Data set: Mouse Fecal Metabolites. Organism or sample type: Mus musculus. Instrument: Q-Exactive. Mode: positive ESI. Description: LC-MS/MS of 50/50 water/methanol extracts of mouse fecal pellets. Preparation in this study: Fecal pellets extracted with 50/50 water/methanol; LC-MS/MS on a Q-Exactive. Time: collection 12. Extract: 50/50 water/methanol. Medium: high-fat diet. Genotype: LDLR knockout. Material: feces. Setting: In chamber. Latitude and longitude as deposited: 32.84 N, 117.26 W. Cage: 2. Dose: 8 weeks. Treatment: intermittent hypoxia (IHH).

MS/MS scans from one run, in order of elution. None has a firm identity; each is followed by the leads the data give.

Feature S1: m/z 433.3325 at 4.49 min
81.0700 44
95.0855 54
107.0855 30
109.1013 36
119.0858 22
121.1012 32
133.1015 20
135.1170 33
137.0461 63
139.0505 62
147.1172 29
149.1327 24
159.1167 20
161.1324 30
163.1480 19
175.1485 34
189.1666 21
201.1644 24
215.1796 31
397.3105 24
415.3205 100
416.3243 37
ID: Mass differences fit H2O to 415.3205, 2 H2O to 397.3105. Best ion formula, uncertain: C27H45O4+. Confidence 0.74.

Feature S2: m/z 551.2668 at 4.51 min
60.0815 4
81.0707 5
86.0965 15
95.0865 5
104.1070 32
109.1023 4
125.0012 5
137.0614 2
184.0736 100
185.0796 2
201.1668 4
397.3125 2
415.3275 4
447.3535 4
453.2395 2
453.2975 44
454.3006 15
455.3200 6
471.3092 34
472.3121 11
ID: Mass differences fit SO3 to 471.3092. Small ions: 104.1070 C5H14NO+, 86.0965 C5H12N+.

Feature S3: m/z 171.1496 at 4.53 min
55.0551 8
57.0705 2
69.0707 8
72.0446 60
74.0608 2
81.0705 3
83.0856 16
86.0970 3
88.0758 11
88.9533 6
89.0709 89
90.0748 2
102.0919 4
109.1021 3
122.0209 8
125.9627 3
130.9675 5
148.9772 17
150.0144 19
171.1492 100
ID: [M+H]+ of C9H18N2O; best candidate, uncertain: 3-Cyclohexyl-1,1-dimethylurea, CN(C)C(=O)NC1CCCCC1. Confidence 0.62.
Chance of each structure for C9H18N2O [M+H]+: 3-Cyclohexyl-1,1-dimethylurea, CN(C)C(=O)NC1CCCCC1: 62%; none of these: 38%

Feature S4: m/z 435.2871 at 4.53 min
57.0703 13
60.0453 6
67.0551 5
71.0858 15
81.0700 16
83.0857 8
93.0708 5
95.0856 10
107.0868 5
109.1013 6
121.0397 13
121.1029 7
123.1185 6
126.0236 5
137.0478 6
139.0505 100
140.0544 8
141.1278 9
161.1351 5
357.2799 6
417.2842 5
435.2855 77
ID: C24H39N2O5+; most likely C24H38N2O5 as [M+H]+. No structure assigned. A better scan would help confirm this. Confidence 0.77.

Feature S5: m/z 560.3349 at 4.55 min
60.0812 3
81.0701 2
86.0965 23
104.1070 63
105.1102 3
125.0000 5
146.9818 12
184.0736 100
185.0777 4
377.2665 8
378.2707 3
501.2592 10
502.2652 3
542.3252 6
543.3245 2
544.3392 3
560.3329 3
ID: C28H51NO8P+; most likely C28H50NO8P as [M+H]+. No structure assigned. Class: Glycerophospholipids. A better scan would help confirm this. Confidence 0.91.

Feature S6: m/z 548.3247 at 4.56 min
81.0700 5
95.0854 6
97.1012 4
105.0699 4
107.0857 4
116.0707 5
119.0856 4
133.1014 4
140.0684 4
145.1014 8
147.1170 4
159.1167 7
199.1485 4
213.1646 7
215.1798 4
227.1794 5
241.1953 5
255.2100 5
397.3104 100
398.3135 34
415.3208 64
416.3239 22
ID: Main product ions: 213.1646 C16H21+, 159.1167 C12H15+, 145.1014 C11H13+, 95.0854 C7H11+. C27H50NO8S+; most likely C27H46O8S as [M+NH4]+. No structure assigned.

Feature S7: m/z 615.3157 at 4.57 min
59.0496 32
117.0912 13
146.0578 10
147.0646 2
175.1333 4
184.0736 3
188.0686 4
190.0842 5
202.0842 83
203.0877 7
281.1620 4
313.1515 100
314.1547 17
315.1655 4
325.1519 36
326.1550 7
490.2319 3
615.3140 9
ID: Assigned ions: 202.0842 C10H13NNaO2+, 59.0496 C3H7O+. [M+Na]+ of C33H44N4O6; best candidate, uncertain: Urobilinogen, CCC1=C(C)C(Cc2[nH]c(Cc3[nH]c(CC4NC(=O)C(C)=C4CC)c(C)c3CCC(=O)O)c(CCC(=O)O)c2C)NC1=O. Confidence 0.55.
Chance of each structure for C33H44N4O6 [M+Na]+: Urobilinogen, CCC1=C(C)C(Cc2[nH]c(Cc3[nH]c(CC4NC(=O)C(C)=C4CC)c(C)c3CCC(=O)O)c(CCC(=O)O)c2C)NC1=O: 55%; CCC1=C(C)C(Cc2[nH]c(Cc3[nH]c(CC4NC(=O)C(CC)=C4C)c(C)c3CCC(=O)O)c(CCC(=O)O)c2C)NC1=O: 16%; none of these: 29%

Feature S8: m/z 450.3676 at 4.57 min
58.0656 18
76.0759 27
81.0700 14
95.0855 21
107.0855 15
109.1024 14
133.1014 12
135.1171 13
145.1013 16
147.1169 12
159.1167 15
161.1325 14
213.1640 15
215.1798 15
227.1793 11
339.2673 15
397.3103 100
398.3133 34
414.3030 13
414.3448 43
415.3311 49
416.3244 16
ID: Mass differences fit H2O + NH3 to 415.3311, 2 H2O to 414.3448. Small ions: 159.1167 C12H15+, 145.1013 C11H13+, 95.0855 C7H11+, 76.0759 C3H10NO+, 58.0656 C3H8N+.
